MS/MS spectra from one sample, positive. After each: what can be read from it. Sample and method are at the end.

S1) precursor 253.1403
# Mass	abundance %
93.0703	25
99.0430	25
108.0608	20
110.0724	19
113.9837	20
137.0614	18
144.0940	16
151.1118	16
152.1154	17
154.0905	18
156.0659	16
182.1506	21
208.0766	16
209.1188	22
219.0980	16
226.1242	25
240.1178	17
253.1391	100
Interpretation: Tentative composition C12H22NaO4+. Observed at 3.2 min.

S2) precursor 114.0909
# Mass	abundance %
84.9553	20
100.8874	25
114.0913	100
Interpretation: Ion formula C6H12NO+; adduct and structure open. This scan alone may not settle the call. Observed at 3.3 min.

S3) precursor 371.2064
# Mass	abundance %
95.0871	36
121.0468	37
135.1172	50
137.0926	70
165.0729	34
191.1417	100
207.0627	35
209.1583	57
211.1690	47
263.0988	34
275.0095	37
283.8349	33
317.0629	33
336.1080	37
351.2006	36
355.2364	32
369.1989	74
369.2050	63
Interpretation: Tentative composition C19H31O7+. This scan alone may not settle the call. Some main peaks are unassigned, so the spectrum may be mixed. Observed at 3.3 min.

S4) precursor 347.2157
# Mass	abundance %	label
111.1363	4
126.1312	4
142.0867	4
143.1360	4
167.1143	5
170.1541	100	C10H20NO+
171.1545	16
177.0873	6	C6H13N2O4+
195.1418	4
203.0599	4
203.1165	4
214.1816	20
229.1408	5
237.1783	4
325.1301	4
332.1790	4
343.2182	5
347.2130	10	C16H31N2O6+ (precursor)
Interpretation: Ion C16H31N2O6+, likely [M+H]+ of C16H30N2O6; structure open. This scan alone may not settle the call. Observed at 3.3 min.
Possible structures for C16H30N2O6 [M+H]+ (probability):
- CCCCCCCC(=O)NCCN(CCOCC(=O)O)CC(=O)O 9%
- CCCCCCCC(=O)NCC[N+](CCO)(CC(=O)[O-])CC(=O)O 5%
- other 86%

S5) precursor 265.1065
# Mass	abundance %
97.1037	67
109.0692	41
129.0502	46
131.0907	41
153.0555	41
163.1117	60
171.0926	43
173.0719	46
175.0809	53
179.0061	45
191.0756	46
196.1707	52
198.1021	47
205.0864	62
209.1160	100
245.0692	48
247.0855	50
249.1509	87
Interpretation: Tentative composition C14H17O5+. Some main peaks are unassigned, so the spectrum may be mixed. Observed at 3.3 min.

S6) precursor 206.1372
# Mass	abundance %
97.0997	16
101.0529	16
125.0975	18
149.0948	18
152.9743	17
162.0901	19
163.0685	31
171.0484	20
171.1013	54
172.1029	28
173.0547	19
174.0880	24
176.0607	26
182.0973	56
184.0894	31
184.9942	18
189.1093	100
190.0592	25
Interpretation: Tentative composition C9H20NO4+. Some main peaks are unassigned, so the spectrum may be mixed. Observed at 3.3 min.

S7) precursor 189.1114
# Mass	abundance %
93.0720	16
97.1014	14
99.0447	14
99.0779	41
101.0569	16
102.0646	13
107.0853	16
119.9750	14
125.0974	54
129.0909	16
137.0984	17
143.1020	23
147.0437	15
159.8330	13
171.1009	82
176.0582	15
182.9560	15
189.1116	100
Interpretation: Ion formula C9H17O4+; adduct and structure open. Observed at 3.3 min.

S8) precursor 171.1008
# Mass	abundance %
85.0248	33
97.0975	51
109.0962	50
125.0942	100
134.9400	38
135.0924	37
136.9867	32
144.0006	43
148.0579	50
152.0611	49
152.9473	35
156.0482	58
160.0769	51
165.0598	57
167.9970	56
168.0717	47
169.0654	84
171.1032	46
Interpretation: Tentative composition C9H15O3+. Some main peaks are unassigned, so the spectrum may be mixed. Observed at 3.3 min.

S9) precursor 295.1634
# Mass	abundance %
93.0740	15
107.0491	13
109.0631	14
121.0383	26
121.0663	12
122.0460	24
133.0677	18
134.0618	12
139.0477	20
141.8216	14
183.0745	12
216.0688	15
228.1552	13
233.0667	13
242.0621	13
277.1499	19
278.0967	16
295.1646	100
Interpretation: Tentative composition C15H23N2O4+. This scan alone may not settle the call. Observed at 3.4 min.

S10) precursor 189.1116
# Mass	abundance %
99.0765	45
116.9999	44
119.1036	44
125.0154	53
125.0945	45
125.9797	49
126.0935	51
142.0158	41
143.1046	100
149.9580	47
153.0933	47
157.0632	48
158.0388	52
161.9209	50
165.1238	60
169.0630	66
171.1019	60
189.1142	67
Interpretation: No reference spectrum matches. No formula scored well. Losses from the precursor: H2O to 171.1019. Observed at 3.4 min.

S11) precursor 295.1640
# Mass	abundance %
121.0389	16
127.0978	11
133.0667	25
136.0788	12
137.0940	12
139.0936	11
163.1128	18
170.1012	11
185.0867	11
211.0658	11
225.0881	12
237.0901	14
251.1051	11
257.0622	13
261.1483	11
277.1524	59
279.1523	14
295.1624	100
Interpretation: Tentative composition C15H23N2O4+. This scan alone may not settle the call. Observed at 3.4 min.

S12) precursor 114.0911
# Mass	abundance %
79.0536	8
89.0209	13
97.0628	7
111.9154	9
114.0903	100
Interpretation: Ion formula C6H12NO+; adduct and structure open. Observed at 3.4 min.

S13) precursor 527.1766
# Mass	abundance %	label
148.0509	9
153.0534	13	C8H9O3+
181.0486	100	C9H9O4+
182.0512	17
183.0666	14
185.0798	28	C9H13O4+
185.1175	9	C10H17O3+
186.0789	10
199.0618	13
199.0814	9	C6H15O7+
309.2182	10
310.1594	8
321.1785	8
343.1020	13	C15H19O9+
344.1164	15
347.2191	9
352.1333	8
525.2787	9
Interpretation: Tentative composition C24H31O13+. Observed at 3.4 min.

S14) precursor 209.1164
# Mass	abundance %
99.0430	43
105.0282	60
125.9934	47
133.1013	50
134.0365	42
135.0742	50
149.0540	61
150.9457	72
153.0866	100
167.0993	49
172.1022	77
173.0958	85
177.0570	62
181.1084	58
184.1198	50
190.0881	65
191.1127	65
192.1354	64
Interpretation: Tentative composition C12H17O3+. This ion alone may not settle the call. Some main peaks are unassigned, so the spectrum may be mixed. Observed at 3.4 min.

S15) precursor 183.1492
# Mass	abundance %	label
85.0669	8
95.0483	8	C6H7O+ loss of C4H12N2
97.9716	13
113.9645	13
114.9599	7
127.0149	7
127.1131	32
128.1173	8
146.0717	8
151.0629	9
156.1373	100	C9H18NO+ loss of HCN
157.1381	11
160.9688	8
165.0874	7
167.1051	8
176.1192	9
181.1049	25
183.1493	62	C10H19N2O+ (precursor)
Interpretation: Tentative composition C10H19N2O+. Observed at 3.4 min.

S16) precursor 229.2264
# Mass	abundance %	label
114.9706	5
127.1127	7
137.0335	5
141.9354	5
149.0613	5
168.1056	4
184.1689	100	C11H22NO+ loss of C2H7N
185.1300	4
185.1696	16
186.1647	4
187.0744	4
195.1396	5
196.1071	4
201.1246	4
212.1423	6
219.9552	5
225.0792	4
229.2251	72	C13H29N2O+ (precursor)
Interpretation: Tentative composition C13H29N2O+. Observed at 3.4 min.
Possible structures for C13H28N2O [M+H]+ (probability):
- N-[3-(dimethylamino)propyl]octanamide, CCCCCCCC(=O)NCCCN(C)C 8%
- N-[2-(dimethylamino)ethyl]nonanamide, CCCCCCCCC(=O)NCCN(C)C 4%
- other 88%

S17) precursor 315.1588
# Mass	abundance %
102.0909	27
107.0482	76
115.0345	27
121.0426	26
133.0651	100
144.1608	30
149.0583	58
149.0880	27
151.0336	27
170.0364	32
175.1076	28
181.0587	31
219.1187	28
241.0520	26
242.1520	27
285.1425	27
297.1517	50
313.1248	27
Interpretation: Ion C19H23O4+, likely [M+H]+ of C19H22O4; structure open. Some main peaks are unassigned, so the spectrum may be mixed. Observed at 3.4 min.

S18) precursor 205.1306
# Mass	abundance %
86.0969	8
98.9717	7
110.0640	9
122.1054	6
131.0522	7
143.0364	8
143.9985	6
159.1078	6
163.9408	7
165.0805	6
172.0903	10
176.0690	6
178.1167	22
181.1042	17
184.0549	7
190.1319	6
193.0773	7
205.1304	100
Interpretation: Ion formula C10H18N2NaO+; adduct and structure open. This ion alone may not settle the call. Observed at 3.4 min.

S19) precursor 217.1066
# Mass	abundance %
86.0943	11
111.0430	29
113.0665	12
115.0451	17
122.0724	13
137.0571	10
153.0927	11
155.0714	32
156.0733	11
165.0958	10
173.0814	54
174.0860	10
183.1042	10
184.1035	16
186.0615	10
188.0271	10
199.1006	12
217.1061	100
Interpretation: Tentative composition C9H14N4NaO+. This scan alone may not settle the call. Observed at 3.5 min.

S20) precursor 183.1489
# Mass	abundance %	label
85.0653	4
97.9933	3
102.0910	3
125.0889	3
141.9757	4
142.9771	4
144.0021	3
145.0405	4
151.0645	7
156.0056	3
156.1371	98	C9H18NO+ loss of HCN
157.1395	26
157.1675	5
157.1733	4
159.9678	6
172.1008	3
181.0630	4
183.1482	100	C10H19N2O+ (precursor)
Interpretation: Ion C10H19N2O+, likely [M+H]+ of C10H18N2O; structure open. This scan alone may not settle the call. Observed at 3.5 min.

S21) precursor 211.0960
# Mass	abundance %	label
89.0614	5
95.0861	3
99.0489	2
105.0340	49	C7H5O+
106.0372	6
129.1138	3
149.0598	100	C9H9O2+ loss of C2H6O2
150.0361	3
150.0627	12
151.0679	2
151.1045	2
169.1175	2
170.0442	3
173.1299	2
193.1183	2
195.1240	4
201.0993	3
209.0786	3
Interpretation: Ion C11H15O4+, likely [M+H]+ of C11H14O4; structure open. This scan alone may not settle the call. Observed at 3.5 min.
Possible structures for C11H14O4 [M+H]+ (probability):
- 2-(2-Hydroxyethoxy)ethyl benzoate, O=C(OCCOCCO)c1ccccc1 36%
- other 64%

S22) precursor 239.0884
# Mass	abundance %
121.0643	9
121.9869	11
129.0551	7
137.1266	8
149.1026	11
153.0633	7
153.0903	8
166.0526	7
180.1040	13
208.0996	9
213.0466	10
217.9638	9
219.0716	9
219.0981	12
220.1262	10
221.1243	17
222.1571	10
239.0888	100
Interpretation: Tentative composition C10H16NaO5+. This ion alone may not settle the call. Observed at 3.5 min.

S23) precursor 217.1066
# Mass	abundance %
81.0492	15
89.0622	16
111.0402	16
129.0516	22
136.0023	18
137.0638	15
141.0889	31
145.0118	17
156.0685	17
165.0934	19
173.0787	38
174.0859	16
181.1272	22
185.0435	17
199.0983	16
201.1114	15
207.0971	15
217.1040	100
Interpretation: Tentative composition C9H14N4NaO+. This scan alone may not settle the call. Some main peaks are unassigned, so the spectrum may be mixed. Observed at 3.5 min.

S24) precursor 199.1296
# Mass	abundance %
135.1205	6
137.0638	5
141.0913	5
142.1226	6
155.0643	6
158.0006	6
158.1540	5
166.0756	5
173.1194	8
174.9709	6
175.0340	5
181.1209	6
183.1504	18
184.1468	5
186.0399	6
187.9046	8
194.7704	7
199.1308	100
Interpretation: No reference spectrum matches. No formula scored well. By mass alone: 142.1226 C8H16NO+. Observed at 3.5 min.

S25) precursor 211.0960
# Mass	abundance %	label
89.0584	2
94.0740	2
96.9101	2
105.0333	30	C7H5O+
106.0370	7
107.0835	2
130.1209	2
131.0227	3
133.1023	4
149.0586	100	C9H9O2+ loss of C2H6O2
149.0939	2
150.0626	13
151.1045	2
167.1147	3
175.0077	2
178.0688	2
190.0991	2
204.9599	2
Interpretation: Ion C11H15O4+, likely [M+H]+ of C11H14O4; structure open. This scan alone may not settle the call. Observed at 3.5 min.
Possible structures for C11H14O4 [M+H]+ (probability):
- 2-(2-Hydroxyethoxy)ethyl benzoate, O=C(OCCOCCO)c1ccccc1 31%
- 2-(methoxymethoxy)ethyl benzoate, COCOCCOC(=O)c1ccccc1 5%
- other 64%

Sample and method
Source: Homo sapiens
MS platform: maXis
This injection: material: skin swab, ring finger; method: C18 reverse phase, ESI positive, maXis Impact HD; extract: ethanol-water (1:1); clinical group: healthy
Data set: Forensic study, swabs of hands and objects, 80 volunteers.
